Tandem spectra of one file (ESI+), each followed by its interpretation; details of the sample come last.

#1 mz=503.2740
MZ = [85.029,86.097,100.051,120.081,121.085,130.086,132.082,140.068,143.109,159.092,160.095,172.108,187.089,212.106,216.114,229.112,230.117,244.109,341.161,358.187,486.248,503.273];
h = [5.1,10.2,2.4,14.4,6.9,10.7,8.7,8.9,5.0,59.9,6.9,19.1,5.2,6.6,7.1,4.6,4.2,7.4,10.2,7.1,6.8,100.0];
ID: Losses from the precursor: NH3 to 486.248. Fragments with one fitting formula: 159.092 C10H11N2+, 130.086 C6H12NO2+, 120.081 C8H10N+, 86.097 C5H12N+, 85.029 C4H5O2+. RT 110 s.

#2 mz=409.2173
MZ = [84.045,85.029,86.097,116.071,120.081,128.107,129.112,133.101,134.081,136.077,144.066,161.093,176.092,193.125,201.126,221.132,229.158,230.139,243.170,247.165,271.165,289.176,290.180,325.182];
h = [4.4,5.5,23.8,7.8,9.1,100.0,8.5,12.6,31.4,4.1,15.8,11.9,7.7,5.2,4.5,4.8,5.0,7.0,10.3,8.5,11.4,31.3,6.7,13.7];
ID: Fragments with one fitting formula: 144.066 C6H10NO3+, 134.081 C5H12NO3+, 133.101 C10H13+, 120.081 C8H10N+, 86.097 C5H12N+. Tentative formulas, best first: C17H33N2O9+ 0.25. RT 108 s.

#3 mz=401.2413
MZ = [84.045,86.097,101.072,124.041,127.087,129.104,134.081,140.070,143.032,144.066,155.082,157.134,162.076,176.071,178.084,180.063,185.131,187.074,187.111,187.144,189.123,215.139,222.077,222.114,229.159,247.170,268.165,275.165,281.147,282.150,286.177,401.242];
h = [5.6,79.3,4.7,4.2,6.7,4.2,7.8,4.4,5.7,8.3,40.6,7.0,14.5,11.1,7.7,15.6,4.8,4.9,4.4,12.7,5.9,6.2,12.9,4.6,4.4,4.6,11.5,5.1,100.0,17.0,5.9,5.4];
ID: Fragments with one fitting formula: 144.066 C6H10NO3+, 134.081 C5H12NO3+, 86.097 C5H12N+, 84.045 C4H6NO+. RT 110 s.

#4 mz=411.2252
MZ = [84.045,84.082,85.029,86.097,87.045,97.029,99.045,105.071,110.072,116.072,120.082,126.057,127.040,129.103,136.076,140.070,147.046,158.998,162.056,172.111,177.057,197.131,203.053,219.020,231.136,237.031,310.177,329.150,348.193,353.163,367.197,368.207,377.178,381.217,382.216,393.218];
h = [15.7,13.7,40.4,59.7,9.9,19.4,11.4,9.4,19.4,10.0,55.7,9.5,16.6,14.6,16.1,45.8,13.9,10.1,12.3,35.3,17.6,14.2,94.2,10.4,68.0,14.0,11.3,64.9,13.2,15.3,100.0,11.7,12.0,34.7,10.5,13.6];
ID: Fragments with one fitting formula: 136.076 C8H10NO+, 97.029 C5H5O2+, 86.097 C5H12N+, 84.082 C5H10N+, 84.045 C4H6NO+. RT 112 s.

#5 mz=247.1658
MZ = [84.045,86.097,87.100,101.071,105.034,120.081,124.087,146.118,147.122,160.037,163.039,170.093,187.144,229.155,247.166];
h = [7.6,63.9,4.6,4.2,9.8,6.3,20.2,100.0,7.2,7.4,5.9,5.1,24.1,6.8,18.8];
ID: Losses from the precursor: C2H4O2 to 187.144. Assigned ions: 229.155 C11H21N2O3+, 187.144 C9H19N2O2+, 146.118 C7H16NO2+, 105.034 C7H5O+, 86.097 C5H12N+, 84.045 C4H6NO+. Tentative composition C11H23N2O4+. Confidence 0.59. RT 112 s.

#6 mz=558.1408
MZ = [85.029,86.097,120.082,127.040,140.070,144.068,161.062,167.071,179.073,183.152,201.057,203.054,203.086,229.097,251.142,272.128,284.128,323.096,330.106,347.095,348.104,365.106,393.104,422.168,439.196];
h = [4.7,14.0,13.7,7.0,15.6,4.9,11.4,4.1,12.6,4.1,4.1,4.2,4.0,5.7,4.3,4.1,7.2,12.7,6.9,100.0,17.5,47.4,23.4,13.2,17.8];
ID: Ion C21H29NNaO15+, likely [M+Na]+ of C21H29NO15; structure open. This scan alone may not settle the call. Confidence 0.79. RT 111 s.
Ranked candidates for C21H29NO15 [M+Na]+: 7% COc1ccc2c(c1)OC(OC1OC(COC3OC(CO)C(O)C(O)C3O)C(O)C(O)C1O)C(=O)N2O (in silico); 5% COc1ccc2c(c1)OC(OC1OC(CO)C(OC3OC(CO)C(O)C(O)C3O)C(O)C1O)C(=O)N2O (in silico); 3% DIBOA dihexose, COc1ccc2c(c1)OC(OC1OC(CO)C(O)C(OC3OC(CO)C(O)C(O)C3O)C1O)C(=O)N2O; 85% something else

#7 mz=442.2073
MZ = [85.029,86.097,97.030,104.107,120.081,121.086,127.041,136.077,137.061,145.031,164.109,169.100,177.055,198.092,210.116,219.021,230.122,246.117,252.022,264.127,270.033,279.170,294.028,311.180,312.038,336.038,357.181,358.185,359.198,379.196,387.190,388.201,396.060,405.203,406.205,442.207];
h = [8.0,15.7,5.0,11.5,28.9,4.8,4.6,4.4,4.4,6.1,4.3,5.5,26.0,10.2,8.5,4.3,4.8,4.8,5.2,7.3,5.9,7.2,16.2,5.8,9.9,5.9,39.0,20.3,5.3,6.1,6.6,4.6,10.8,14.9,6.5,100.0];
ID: Fragments with one fitting formula: 120.081 C8H10N+, 104.107 C5H14NO+, 86.097 C5H12N+, 85.029 C4H5O2+. RT 117 s.

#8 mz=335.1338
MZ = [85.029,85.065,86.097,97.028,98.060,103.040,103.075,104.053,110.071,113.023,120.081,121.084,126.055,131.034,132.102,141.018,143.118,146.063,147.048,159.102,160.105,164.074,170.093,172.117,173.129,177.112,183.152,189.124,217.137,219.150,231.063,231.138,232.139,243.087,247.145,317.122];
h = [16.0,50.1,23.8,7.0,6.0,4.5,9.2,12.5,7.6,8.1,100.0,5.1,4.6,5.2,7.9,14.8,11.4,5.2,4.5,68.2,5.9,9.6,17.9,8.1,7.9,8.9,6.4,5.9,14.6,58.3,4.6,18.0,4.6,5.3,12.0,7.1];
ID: Losses from the precursor: C6H8O6 to 159.102. Fragments with one fitting formula: 159.102 C8H15O3+, 120.081 C8H10N+, 86.097 C5H12N+, 85.065 C5H9O+, 85.029 C4H5O2+. Tentative formulas, best first: C15H19N4O5+ 0.11. RT 118 s.

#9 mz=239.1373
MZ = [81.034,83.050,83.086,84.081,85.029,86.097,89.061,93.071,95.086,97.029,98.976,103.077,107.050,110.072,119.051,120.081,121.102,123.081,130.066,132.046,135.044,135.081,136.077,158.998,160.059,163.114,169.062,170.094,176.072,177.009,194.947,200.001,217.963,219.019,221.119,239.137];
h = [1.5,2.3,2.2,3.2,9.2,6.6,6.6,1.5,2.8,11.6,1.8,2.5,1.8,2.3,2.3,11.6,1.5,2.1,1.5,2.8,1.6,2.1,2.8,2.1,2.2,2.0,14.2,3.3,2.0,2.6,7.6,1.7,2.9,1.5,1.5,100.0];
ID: Ion C10H20N2NaO3+, likely [M+Na]+ of C10H20N2O3; structure open. This ion alone may not settle the call. Confidence 0.72. RT 107 s.

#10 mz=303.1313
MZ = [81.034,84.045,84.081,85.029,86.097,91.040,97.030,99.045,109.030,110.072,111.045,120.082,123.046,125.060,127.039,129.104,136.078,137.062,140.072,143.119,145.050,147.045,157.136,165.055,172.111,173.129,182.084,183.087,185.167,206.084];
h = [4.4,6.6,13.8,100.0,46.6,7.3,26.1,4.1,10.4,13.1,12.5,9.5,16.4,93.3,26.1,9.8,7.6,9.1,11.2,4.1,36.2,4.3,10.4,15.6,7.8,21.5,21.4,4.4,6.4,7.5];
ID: Fragments with one fitting formula: 91.040 C3H7O3+, 86.097 C5H12N+, 85.029 C4H5O2+, 84.081 C5H10N+, 84.045 C4H6NO+. RT 103 s.

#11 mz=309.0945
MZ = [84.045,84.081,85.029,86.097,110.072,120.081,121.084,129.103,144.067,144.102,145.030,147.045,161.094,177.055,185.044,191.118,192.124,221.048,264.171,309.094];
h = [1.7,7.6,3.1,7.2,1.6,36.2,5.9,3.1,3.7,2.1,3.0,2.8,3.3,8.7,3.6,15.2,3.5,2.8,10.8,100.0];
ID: Fragments with one fitting formula: 144.102 C7H14NO2+, 120.081 C8H10N+, 86.097 C5H12N+, 85.029 C4H5O2+, 84.081 C5H10N+. RT 105 s.

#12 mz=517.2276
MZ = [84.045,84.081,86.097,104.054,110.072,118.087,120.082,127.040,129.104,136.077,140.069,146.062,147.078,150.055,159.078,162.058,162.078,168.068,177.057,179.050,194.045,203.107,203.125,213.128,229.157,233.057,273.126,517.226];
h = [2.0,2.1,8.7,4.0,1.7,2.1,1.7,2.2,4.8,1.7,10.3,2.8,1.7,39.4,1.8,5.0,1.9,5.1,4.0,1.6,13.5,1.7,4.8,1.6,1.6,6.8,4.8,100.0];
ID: Fragments with one fitting formula: 118.087 C5H12NO2+, 84.081 C5H10N+, 84.045 C4H6NO+. RT 109 s.

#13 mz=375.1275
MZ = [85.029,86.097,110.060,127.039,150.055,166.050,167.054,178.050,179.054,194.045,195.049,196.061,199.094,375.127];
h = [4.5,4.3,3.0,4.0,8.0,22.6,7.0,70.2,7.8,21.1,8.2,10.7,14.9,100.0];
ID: Losses from the precursor: C6H8O6 to 199.094. Tentative composition C14H24NaO10+. This ion alone may not settle the call. Some main peaks are unassigned, so the spectrum may be mixed. RT 117 s.

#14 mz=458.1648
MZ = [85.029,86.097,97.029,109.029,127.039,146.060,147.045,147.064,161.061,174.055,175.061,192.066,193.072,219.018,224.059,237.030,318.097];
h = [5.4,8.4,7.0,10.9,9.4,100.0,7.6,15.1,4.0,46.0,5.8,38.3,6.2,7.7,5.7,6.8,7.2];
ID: Tentative composition C20H28NO11+. Confidence 0.66. RT 103 s.

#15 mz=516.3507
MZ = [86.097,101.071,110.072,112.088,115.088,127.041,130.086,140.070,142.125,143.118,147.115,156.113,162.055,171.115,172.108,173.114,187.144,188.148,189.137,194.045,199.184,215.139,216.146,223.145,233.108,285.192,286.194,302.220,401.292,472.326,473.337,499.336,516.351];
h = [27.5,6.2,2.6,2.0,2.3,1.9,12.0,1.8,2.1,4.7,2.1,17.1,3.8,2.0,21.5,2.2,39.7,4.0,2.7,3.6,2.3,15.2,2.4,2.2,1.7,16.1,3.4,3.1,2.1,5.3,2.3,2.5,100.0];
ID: Assigned ions: 187.144 C9H19N2O2+, 86.097 C5H12N+. Ion C23H46N7O6+, likely [M+H]+ of C23H45N7O6; structure open. Confidence 0.81. RT 114 s.

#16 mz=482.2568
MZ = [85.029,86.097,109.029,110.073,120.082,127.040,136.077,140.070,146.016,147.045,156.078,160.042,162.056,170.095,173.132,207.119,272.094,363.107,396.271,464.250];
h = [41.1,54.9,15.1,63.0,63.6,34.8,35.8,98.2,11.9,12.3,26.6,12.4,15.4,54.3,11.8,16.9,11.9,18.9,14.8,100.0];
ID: Fragments with one fitting formula: 127.040 C6H7O3+, 109.029 C6H5O2+, 86.097 C5H12N+, 85.029 C4H5O2+. RT 111 s.

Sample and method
Organism: Zea mays with Bacillus subtilis
MS platform: Q-Exactive
Preparation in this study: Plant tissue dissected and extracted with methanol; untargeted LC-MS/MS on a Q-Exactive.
Extract: methanol
Treatment: Bacillus subtilis inoculation
Material: corn plant tissue
Data set: Corn-Bacillus Interaction V
Keywords: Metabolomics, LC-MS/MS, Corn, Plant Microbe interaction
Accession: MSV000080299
